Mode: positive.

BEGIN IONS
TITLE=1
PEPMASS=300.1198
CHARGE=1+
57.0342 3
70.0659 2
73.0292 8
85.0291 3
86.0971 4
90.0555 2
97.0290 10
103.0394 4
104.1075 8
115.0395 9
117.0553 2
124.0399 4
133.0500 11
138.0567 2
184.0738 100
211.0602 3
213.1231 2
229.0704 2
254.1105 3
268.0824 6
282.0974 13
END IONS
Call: Ion formula probably C10H23NO7P+. This scan alone may not settle the call. (p = 0.62). Retention 1.8 min.
Fragment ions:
  73.0292 = C3H5O2+
  97.0290 = C5H5O2+
  104.1075 = C5H14NO+
  115.0395 = C5H7O3+
  133.0500 = C5H9O4+
  184.0738 = C5H15NO4P+

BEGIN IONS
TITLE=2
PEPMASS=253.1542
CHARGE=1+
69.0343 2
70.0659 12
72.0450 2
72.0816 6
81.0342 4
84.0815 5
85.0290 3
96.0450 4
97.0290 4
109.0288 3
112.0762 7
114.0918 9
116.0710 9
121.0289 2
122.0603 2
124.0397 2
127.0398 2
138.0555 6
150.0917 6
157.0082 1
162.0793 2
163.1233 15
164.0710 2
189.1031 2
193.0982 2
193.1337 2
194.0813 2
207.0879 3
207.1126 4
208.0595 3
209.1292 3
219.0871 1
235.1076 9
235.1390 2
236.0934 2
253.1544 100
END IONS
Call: Precursor loses C2H6O to 207.1126, C3H9N to 194.0813, C2H4O2 to 193.1337. Fragments with one fitting formula: 163.1233 C10H15N2+, 150.0917 C9H12NO+, 138.0555 C7H8NO2+, 127.0398 C6H7O3+, 124.0397 C6H6NO2+, 122.0603 C7H8NO+, 116.0710 C5H10NO2+, 114.0918 C6H12NO+, 112.0762 C6H10NO+, 109.0288 C6H5O2+, 97.0290 C5H5O2+, 96.0450 C5H6NO+, 85.0290 C4H5O2+, 84.0815 C5H10N+, 81.0342 C5H5O+, 72.0816 C4H10N+, 72.0450 C3H6NO+, 70.0659 C4H8N+, 69.0343 C4H5O+. Possible markers: 84.0815 (lysine or pipecolate immonium), 70.0659 (proline immonium). Candidate ion formulas, none certain: C13H21N2O3+ 0.49. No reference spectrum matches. Retention 1.7 min.

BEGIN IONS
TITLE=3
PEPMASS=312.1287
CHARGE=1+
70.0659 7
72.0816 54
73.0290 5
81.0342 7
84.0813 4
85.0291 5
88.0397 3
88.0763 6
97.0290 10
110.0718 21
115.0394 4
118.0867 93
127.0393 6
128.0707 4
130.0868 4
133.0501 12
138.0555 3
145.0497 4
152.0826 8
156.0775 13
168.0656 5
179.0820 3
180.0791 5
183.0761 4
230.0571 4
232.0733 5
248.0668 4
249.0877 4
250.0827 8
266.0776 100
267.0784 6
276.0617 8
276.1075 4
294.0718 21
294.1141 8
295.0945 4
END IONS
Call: Fragments with one fitting formula: 156.0775 C6H10N3O2+, 152.0826 C7H10N3O+, 133.0501 C5H9O4+, 127.0393 C6H7O3+, 118.0867 C5H12NO2+, 110.0718 C5H8N3+, 97.0290 C5H5O2+, 88.0763 C4H10NO+, 81.0342 C5H5O+, 73.0290 C3H5O2+, 72.0816 C4H10N+, 70.0659 C4H8N+. Possible markers: 110.0718 (histidine immonium). No confident formula. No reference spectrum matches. Retention 1.8 min.

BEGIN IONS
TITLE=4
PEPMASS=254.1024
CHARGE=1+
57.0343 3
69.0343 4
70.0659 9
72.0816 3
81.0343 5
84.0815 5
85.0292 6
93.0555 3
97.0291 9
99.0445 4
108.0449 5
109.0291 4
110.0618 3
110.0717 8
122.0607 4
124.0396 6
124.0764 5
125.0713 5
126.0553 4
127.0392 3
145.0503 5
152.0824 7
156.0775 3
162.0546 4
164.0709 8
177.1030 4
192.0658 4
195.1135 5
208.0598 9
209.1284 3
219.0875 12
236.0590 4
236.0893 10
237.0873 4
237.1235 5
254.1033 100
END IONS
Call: Ion formula probably C12H16NO5+. (p = 0.84). Retention 1.8 min.
Fragment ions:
  57.0343 = C3H5O+
  69.0343 = C4H5O+
  70.0659 = C4H8N+
  72.0816 = C4H10N+
  81.0343 = C5H5O+
  84.0815 = C5H10N+
  85.0292 = C4H5O2+
  93.0555 = C3H9O3+
  97.0291 = C5H5O2+
  99.0445 = C5H7O2+
  108.0449 = C6H6NO+
  109.0291 = C6H5O2+
  122.0607 = C7H8NO+
  124.0396 = C6H6NO2+
  124.0764 = C7H10NO+
  126.0553 = C6H8NO2+
  127.0392 = C6H7O3+
  145.0503 = C6H9O4+
  164.0709 = C9H10NO2+
  192.0658 = C10H10NO3+
  254.1033 = C12H16NO5+ (precursor)

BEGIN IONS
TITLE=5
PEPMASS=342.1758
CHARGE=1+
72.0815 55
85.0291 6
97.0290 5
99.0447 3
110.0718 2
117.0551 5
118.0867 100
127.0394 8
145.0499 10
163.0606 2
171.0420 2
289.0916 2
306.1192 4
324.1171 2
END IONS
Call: Ion formula probably C13H28NO9+. This spectrum alone may not be enough to confirm it. (p = 0.55). Retention 1.7 min.
Fragment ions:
  85.0291 = C4H5O2+
  97.0290 = C5H5O2+
  117.0551 = C5H9O3+
  127.0394 = C6H7O3+
  145.0499 = C6H9O4+

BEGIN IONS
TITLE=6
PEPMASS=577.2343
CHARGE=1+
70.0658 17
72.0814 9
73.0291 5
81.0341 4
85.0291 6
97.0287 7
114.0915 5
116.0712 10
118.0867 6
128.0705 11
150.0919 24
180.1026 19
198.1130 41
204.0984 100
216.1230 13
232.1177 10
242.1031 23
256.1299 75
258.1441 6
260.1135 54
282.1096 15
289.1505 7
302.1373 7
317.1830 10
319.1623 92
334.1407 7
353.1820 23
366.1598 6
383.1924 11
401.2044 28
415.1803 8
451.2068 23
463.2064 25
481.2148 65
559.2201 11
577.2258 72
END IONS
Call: Precursor loses C6H8O6 to 401.2044. Fragments with one fitting formula: 150.0919 C9H12NO+, 118.0867 C5H12NO2+, 116.0712 C5H10NO2+, 97.0287 C5H5O2+, 85.0291 C4H5O2+, 72.0814 C4H10N+, 70.0658 C4H8N+. Possible markers: 70.0658 (proline immonium). Candidate ion formulas, none certain: C23H37N4O13+ 0.13. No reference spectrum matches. Retention 1.8 min.

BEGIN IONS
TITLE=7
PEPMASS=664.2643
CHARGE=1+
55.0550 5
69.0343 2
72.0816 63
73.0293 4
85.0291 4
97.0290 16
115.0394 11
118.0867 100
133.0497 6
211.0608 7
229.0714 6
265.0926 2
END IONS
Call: Candidate ion formulas, none certain: C25H46NO19+ 0.57. Under C25H46NO19+: assigned ions: 229.0714 C10H13O6+, 211.0608 C10H11O5+, 133.0497 C5H9O4+, 118.0867 C5H12NO2+, 115.0394 C5H7O3+, 97.0290 C5H5O2+, 72.0816 C4H10N+, 55.0550 C4H7+. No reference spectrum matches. Retention 1.8 min.

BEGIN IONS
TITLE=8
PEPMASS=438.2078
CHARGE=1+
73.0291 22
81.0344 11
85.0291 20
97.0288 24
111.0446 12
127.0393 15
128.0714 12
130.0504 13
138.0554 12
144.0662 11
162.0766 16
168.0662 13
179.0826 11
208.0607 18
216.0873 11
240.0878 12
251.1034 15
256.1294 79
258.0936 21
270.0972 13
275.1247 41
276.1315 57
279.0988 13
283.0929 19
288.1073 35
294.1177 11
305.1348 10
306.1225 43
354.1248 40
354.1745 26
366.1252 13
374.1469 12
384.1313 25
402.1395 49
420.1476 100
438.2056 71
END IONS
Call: Fragments with one fitting formula: 168.0662 C8H10NO3+, 144.0662 C6H10NO3+, 138.0554 C7H8NO2+, 130.0504 C5H8NO3+, 128.0714 C6H10NO2+, 127.0393 C6H7O3+, 111.0446 C6H7O2+, 97.0288 C5H5O2+, 85.0291 C4H5O2+, 81.0344 C5H5O+, 73.0291 C3H5O2+. No confident formula. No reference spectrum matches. Retention 1.8 min.

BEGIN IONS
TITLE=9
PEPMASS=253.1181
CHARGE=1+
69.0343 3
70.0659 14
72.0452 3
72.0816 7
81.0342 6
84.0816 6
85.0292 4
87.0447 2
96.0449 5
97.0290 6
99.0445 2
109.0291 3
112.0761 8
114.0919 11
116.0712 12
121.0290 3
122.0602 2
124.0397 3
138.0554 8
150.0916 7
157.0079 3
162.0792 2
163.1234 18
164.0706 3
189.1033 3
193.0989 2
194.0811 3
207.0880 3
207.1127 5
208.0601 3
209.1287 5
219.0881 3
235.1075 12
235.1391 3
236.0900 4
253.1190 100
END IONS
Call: Precursor loses CO2 to 209.1287, CH2O2 to 207.1127, C2H4O2 to 193.0989, CH2O2 + H2O to 189.1033. Fragments with one fitting formula: 163.1234 C10H15N2+, 150.0916 C9H12NO+, 138.0554 C7H8NO2+, 124.0397 C6H6NO2+, 122.0602 C7H8NO+, 116.0712 C5H10NO2+, 114.0919 C6H12NO+, 112.0761 C6H10NO+, 109.0291 C6H5O2+, 99.0445 C5H7O2+, 97.0290 C5H5O2+, 96.0449 C5H6NO+, 87.0447 C4H7O2+, 85.0292 C4H5O2+, 84.0816 C5H10N+, 81.0342 C5H5O+, 72.0816 C4H10N+, 72.0452 C3H6NO+, 70.0659 C4H8N+, 69.0343 C4H5O+. Possible markers: 84.0816 (lysine or pipecolate immonium), 70.0659 (proline immonium). No confident formula. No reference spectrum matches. Retention 1.8 min.

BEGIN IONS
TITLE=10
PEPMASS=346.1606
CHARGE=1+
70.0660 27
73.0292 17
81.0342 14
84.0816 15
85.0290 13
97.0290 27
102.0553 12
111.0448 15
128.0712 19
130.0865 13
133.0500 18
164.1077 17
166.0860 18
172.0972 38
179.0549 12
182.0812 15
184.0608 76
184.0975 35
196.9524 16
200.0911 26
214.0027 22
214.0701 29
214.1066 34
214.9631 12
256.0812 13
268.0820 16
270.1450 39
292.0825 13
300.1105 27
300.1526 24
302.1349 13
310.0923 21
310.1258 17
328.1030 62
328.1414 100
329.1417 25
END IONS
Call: Fragments with one fitting formula: 164.1077 C10H14NO+, 133.0500 C5H9O4+, 130.0865 C6H12NO2+, 128.0712 C6H10NO2+, 111.0448 C6H7O2+, 102.0553 C4H8NO2+, 97.0290 C5H5O2+, 85.0290 C4H5O2+, 84.0816 C5H10N+, 81.0342 C5H5O+, 73.0292 C3H5O2+, 70.0660 C4H8N+. Possible markers: 84.0816 (lysine or pipecolate immonium), 70.0660 (proline immonium). No confident formula. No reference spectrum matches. Retention 1.8 min.

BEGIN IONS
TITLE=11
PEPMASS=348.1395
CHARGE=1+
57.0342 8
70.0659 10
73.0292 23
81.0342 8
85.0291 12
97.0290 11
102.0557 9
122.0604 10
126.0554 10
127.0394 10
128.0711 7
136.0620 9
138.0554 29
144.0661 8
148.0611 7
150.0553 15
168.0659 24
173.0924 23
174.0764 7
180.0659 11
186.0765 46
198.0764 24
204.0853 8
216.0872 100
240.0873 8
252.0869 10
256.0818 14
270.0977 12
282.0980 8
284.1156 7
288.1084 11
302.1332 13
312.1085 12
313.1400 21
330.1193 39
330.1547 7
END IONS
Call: Ion formula probably C13H22N3O8+. (p = 0.69). Retention 1.8 min.
Fragment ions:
  57.0342 = C3H5O+
  70.0659 = C4H8N+
  73.0292 = C3H5O2+
  81.0342 = C5H5O+
  85.0291 = C4H5O2+
  97.0290 = C5H5O2+
  102.0557 = C4H8NO2+
  122.0604 = C7H8NO+
  126.0554 = C6H8NO2+
  127.0394 = C6H7O3+
  128.0711 = C6H10NO2+
  136.0620 = C4H10NO4+
  138.0554 = C7H8NO2+
  144.0661 = C6H10NO3+
  148.0611 = C5H10NO4+
  150.0553 = C8H8NO2+
  168.0659 = C8H10NO3+
  173.0924 = C7H13N2O3+
  174.0764 = C7H12NO4+
  180.0659 = C9H10NO3+
  186.0765 = C8H12NO4+
  198.0764 = C9H12NO4+
  216.0872 = C9H14NO5+
  240.0873 = C11H14NO5+
  252.0869 = C12H14NO5+
  256.0818 = C11H14NO6+
  270.0977 = C12H16NO6+
  288.1084 = C12H18NO7+

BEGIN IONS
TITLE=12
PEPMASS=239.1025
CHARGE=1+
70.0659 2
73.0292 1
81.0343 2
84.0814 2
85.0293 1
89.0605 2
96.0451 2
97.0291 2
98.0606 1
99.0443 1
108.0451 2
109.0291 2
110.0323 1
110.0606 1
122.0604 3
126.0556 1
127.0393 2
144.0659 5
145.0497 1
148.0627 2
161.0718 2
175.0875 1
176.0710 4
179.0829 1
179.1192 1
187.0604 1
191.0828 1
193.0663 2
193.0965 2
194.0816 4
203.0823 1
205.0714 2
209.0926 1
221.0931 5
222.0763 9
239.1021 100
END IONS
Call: Precursor loses NH3 to 222.0763, H2O to 221.0931, CH2O to 209.0926, CH3NO to 194.0816. Candidate ion formulas, none certain: C11H15N2O4+ 0.97. The first would be C11H14N2O4 as [M+H]+. Under C11H15N2O4+: fragment formulas: 222.0763 C11H12NO4+, 221.0931 C11H13N2O3+, 209.0926 C10H13N2O3+, 203.0823 C11H11N2O2+, 194.0816 C10H12NO3+, 191.0828 C10H11N2O2+, 179.0829 C9H11N2O2+, 176.0710 C10H10NO2+, 175.0875 C10H11N2O+, 161.0718 C9H9N2O+, 145.0497 C6H9O4+, 144.0659 C6H10NO3+, 127.0393 C6H7O3+, 126.0556 C6H8NO2+, 122.0604 C7H8NO+, 110.0606 C6H8NO+, 109.0291 C6H5O2+, 108.0451 C6H6NO+, 99.0443 C5H7O2+, 98.0606 C5H8NO+, 97.0291 C5H5O2+, 96.0451 C5H6NO+, 89.0605 C4H9O2+, 85.0293 C4H5O2+, 84.0814 C5H10N+, 81.0343 C5H5O+, 73.0292 C3H5O2+, 70.0659 C4H8N+. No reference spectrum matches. Retention 1.8 min.

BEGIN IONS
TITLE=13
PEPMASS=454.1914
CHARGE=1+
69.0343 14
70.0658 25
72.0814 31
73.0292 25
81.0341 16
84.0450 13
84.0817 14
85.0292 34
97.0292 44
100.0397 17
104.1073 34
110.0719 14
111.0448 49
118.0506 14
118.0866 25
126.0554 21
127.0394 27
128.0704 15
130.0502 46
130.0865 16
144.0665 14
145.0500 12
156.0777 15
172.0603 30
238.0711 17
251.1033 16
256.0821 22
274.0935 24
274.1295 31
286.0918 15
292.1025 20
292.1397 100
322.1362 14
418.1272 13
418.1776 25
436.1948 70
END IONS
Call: Ion formula probably C18H32NO12+. (p = 0.85). Retention 1.7 min.
Structure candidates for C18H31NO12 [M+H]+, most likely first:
  38% O=C(O)C(CC1CC1)NCC1(O)OCC(O)C(OC2OC(CO)C(O)C(O)C2O)C1O
  8% O=C(O)C(CC1CC1)NC1OC(CO)C(OC2OC(CO)C(O)C(O)C2O)C(O)C1O
  6% CC(=O)NC1C(OC2C(C(=O)O)OC(O)C(O)C2O)OC(CO)C(O)C1OC(C)(C)C
  48% other
Fragment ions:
  69.0343 = C4H5O+
  70.0658 = C4H8N+
  72.0814 = C4H10N+
  73.0292 = C3H5O2+
  81.0341 = C5H5O+
  84.0450 = C4H6NO+
  84.0817 = C5H10N+
  85.0292 = C4H5O2+
  97.0292 = C5H5O2+
  100.0397 = C4H6NO2+
  104.1073 = C5H14NO+
  111.0448 = C6H7O2+
  118.0506 = C4H8NO3+
  118.0866 = C5H12NO2+
  126.0554 = C6H8NO2+
  127.0394 = C6H7O3+
  128.0704 = C6H10NO2+
  130.0502 = C5H8NO3+
  130.0865 = C6H12NO2+
  144.0665 = C6H10NO3+
  145.0500 = C6H9O4+
  172.0603 = C7H10NO4+
  238.0711 = C11H12NO5+
  274.0935 = C11H16NO7+
  274.1295 = C12H20NO6+
  292.1397 = C12H22NO7+

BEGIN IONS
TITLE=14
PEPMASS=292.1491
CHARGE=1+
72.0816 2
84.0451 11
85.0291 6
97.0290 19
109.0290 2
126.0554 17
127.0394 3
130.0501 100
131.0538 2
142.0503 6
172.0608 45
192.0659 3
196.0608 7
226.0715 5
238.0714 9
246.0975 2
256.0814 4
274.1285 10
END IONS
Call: Fragments with one fitting formula: 142.0503 C6H8NO3+, 130.0501 C5H8NO3+, 126.0554 C6H8NO2+, 97.0290 C5H5O2+, 85.0291 C4H5O2+, 84.0451 C4H6NO+. No confident formula. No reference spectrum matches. Retention 1.8 min.

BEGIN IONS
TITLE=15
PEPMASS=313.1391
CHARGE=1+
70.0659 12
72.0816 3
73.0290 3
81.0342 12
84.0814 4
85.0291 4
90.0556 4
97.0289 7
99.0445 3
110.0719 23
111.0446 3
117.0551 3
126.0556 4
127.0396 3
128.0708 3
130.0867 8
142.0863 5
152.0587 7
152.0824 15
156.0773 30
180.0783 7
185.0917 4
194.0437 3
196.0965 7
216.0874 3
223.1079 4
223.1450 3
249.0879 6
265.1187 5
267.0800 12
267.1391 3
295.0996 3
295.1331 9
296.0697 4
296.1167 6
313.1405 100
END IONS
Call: Fragments with one fitting formula: 156.0773 C6H10N3O2+, 152.0824 C7H10N3O+, 130.0867 C6H12NO2+, 128.0708 C6H10NO2+, 127.0396 C6H7O3+, 126.0556 C6H8NO2+, 117.0551 C5H9O3+, 111.0446 C6H7O2+, 110.0719 C5H8N3+, 99.0445 C5H7O2+, 97.0289 C5H5O2+, 90.0556 C3H8NO2+, 85.0291 C4H5O2+, 84.0814 C5H10N+, 81.0342 C5H5O+, 73.0290 C3H5O2+, 72.0816 C4H10N+, 70.0659 C4H8N+. Possible markers: 110.0719 (histidine immonium), 70.0659 (proline immonium). No confident formula. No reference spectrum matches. Retention 1.7 min.

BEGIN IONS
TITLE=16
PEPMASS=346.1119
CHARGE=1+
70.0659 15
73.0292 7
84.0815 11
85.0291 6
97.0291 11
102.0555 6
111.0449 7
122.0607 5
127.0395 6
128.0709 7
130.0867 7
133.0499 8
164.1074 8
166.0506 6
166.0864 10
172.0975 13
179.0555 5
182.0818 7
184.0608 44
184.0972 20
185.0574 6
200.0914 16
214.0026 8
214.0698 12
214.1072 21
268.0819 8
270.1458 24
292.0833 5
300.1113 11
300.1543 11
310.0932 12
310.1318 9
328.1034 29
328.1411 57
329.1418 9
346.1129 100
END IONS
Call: Precursor loses H2O to 328.1034, 2 H2O to 310.0932, C5H8O4 to 214.0698, C6H10O5 to 184.0608. Fragments with one fitting formula: 172.0975 C8H14NO3+, 164.1074 C10H14NO+, 130.0867 C6H12NO2+, 128.0709 C6H10NO2+, 127.0395 C6H7O3+, 122.0607 C7H8NO+, 111.0449 C6H7O2+, 102.0555 C4H8NO2+, 97.0291 C5H5O2+, 85.0291 C4H5O2+, 84.0815 C5H10N+, 73.0292 C3H5O2+, 70.0659 C4H8N+. Possible markers: 84.0815 (lysine or pipecolate immonium), 70.0659 (proline immonium). No confident formula. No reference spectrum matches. Retention 1.8 min.

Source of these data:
Source given for the study: cereal vinegar sediment (food)
Acquired on: Q Exactive HF-X
Preparation in this study: 100 mg sediment extracted with 80% methanol containing 2-chlorophenylalanine, bead grinding, ultrasonication, centrifugation, 0.22 um filtration. Vanquish UHPLC, HSS T3 column, Q Exactive HF-X, positive mode, DDA HCD.
This injection: material: cereal vinegar sediment; extract: 80% methanol; method: positive mode, HSS T3, Q Exactive HF-X
Data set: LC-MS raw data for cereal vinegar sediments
Keywords: cereal vinegar sediment, LC-MS
